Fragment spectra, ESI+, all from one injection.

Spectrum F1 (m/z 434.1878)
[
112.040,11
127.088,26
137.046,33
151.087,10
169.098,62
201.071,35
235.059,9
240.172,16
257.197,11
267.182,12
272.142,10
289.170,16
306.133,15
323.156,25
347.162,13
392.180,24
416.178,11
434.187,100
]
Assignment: Ion formula probably C17H32N5O4S2+. tR 0.7 min.

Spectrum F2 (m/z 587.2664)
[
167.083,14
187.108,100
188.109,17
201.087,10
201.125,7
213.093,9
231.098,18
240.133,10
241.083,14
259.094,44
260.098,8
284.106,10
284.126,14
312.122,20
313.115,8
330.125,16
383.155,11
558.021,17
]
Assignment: C24H39N6O11+; most likely C24H38N6O11 as [M+H]+. No structure assigned. Class: Polypeptides. This scan alone may not settle the call. tR 0.8 min.
Ranked candidates for C24H38N6O11 [M+H]+: CC(NC(=O)C1CCCN1C(=O)C(C)NC(=O)C(C)NC(=O)C(CCC(=O)O)NC(=O)C(N)CCC(=O)O)C(=O)O (in silico) (0.16); none of these (0.84)

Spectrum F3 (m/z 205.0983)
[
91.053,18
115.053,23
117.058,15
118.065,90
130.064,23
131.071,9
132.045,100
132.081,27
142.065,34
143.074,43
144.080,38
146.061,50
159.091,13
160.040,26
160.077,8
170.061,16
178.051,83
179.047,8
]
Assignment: [M+H]+ of C11H12N2O2; a weak lead is Tryptophan, NC(Cc1c[nH]c2ccccc12)C(=O)O or something close to it. This scan alone may not settle the call. tR 1.5 min.
Ranked candidates for C11H12N2O2 [M+H]+: Tryptophan, NC(Cc1c[nH]c2ccccc12)C(=O)O (0.45); none of these (0.55)

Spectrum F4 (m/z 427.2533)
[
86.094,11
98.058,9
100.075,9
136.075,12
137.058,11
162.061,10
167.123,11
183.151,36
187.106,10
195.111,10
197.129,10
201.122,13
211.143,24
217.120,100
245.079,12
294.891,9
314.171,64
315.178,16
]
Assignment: Ion formula probably C20H35N4O6+. This scan alone may not settle the call. tR 1.6 min.

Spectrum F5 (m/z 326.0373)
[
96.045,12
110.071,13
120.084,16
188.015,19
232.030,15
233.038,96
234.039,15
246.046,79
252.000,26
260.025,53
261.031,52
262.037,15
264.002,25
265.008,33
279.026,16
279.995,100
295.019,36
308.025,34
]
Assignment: [M+H]+ of C11H11N5O3S2, probably Urothion, CSc1c(C(O)CO)sc2nc3nc(N)[nH]c(=O)c3nc12. Class: Pteridines and derivatives. tR 1.6 min.
Ranked candidates for C11H11N5O3S2 [M+H]+: Urothion, CSc1c(C(O)CO)sc2nc3nc(N)[nH]c(=O)c3nc12 (0.76); none of these (0.24)

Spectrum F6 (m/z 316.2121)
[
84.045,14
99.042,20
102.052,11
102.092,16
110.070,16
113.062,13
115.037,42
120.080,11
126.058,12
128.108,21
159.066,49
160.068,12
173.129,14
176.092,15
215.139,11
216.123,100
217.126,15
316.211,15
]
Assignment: Ion formula probably C16H30NO5+. tR 1.7 min.
Ranked candidates for C16H29NO5 [M+H]+: COC(=O)CCC(=O)OCCN1C(C)(C)CC(O)CC1(C)C (0.40); none of these (0.60)

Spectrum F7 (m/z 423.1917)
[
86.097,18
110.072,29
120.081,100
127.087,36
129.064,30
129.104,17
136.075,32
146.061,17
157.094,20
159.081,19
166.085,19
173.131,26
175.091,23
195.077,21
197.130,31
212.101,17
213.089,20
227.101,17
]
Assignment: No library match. Formula: undetermined. Fragments with one fitting formula: 120.081 C8H10N+, 86.097 C5H12N+. Commonly read as 120.081 (phenylalanine immonium), 86.097 (leucine or isoleucine immonium), though other structures fit. tR 1.7 min.

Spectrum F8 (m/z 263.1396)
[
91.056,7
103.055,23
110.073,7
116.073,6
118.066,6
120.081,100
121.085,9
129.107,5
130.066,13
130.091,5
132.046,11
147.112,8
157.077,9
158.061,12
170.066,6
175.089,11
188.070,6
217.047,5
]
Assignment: Ion formula probably C14H19N2O3+. tR 1.8 min.

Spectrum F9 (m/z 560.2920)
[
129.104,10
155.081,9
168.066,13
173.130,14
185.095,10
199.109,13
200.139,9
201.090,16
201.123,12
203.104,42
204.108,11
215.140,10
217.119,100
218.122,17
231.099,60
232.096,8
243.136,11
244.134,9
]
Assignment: C24H42N5O10+; most likely C24H41N5O10 as [M+H]+. No structure assigned. Class: Polypeptides. This scan alone may not settle the call. tR 1.8 min.
Ranked candidates for C24H41N5O10 [M+H]+: CCC(C)C(NC(=O)C(CCC(=O)O)NC(=O)C(N)C(C)O)C(=O)N1CCCC1C(=O)NC(C(=O)O)C(C)O (in silico) (0.11); CC(C)CC(NC(=O)C(CCC(=O)O)NC(=O)C(N)C(C)O)C(=O)N1CCCC1C(=O)NC(C(=O)O)C(C)O (in silico) (0.07); none of these (0.82)

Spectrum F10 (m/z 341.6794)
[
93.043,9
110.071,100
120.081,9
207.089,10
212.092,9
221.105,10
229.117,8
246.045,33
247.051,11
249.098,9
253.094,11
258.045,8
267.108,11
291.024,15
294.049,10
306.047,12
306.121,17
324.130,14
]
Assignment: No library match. Formula: undetermined. Fragments with one fitting formula: 120.081 C8H10N+. tR 1.8 min.

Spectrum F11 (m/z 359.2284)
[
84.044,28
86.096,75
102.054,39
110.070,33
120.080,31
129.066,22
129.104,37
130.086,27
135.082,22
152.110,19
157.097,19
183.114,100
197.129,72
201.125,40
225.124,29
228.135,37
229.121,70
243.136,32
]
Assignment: Ion formula probably C16H31N4O5+. tR 1.8 min.
Ranked candidates for C16H30N4O5 [M+H]+: Ile-Gln-Val, CCC(C)C(N)C(=O)NC(CCC(N)=O)C(=O)NC(C(=O)O)C(C)C (0.07); Val-Gln-Ile, CCC(C)C(NC(=O)C(CCC(N)=O)NC(=O)C(N)C(C)C)C(=O)O (0.05); none of these (0.88)

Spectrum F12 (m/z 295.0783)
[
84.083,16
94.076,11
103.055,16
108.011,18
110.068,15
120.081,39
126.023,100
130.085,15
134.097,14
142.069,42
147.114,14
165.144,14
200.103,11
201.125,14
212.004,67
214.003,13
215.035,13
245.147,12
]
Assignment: C10H19N2O4S2+; most likely C10H18N2O4S2 as [M+H]+. No structure assigned. This scan alone may not settle the call. tR 1.9 min.
Ranked candidates for C10H18N2O4S2 [M+H]+: CCC(C)C1=NC(C(=O)NCCS(=O)(=O)O)CS1 (0.34); none of these (0.66)

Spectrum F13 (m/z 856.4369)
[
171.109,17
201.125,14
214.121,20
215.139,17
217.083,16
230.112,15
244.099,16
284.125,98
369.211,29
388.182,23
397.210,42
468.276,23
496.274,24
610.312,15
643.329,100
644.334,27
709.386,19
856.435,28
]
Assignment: C37H62N9O14+; most likely C37H61N9O14 as [M+H]+. No structure assigned. This scan alone may not settle the call. tR 1.9 min.

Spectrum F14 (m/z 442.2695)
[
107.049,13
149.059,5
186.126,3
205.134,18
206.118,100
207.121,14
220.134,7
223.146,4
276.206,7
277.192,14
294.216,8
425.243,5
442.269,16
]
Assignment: C25H36N3O4+; most likely C25H35N3O4 as [M+H]+. No structure assigned. Class: Phenols. tR 1.9 min.
Ranked candidates for C25H35N3O4 [M+H]+: NCCCCN(CCCNC(=O)CCc1ccc(O)cc1)C(=O)CCc1ccc(O)cc1 (in silico) (0.11); O=C(CCc1ccc(O)cc1)NCCCCNCCCNC(=O)CCc1ccc(O)cc1 (in silico) (0.05); none of these (0.84)

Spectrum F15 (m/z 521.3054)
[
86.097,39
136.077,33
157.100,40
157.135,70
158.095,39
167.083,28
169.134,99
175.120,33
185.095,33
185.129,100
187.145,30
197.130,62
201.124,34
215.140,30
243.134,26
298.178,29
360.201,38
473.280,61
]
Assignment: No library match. Formula: undetermined. Fragments with one fitting formula: 157.135 C8H17N2O+, 136.077 C8H10NO+, 86.097 C5H12N+. Commonly read as 136.077 (tyrosine immonium), 86.097 (leucine or isoleucine immonium), though other structures fit. tR 1.9 min.

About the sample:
Sample origin: Mus musculus
Instrument: impact
Study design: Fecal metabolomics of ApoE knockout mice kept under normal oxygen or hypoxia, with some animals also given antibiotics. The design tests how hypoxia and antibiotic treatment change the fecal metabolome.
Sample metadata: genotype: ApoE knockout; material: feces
Data set: ApoE-Knockout Mice Hypoxia Antibiotics
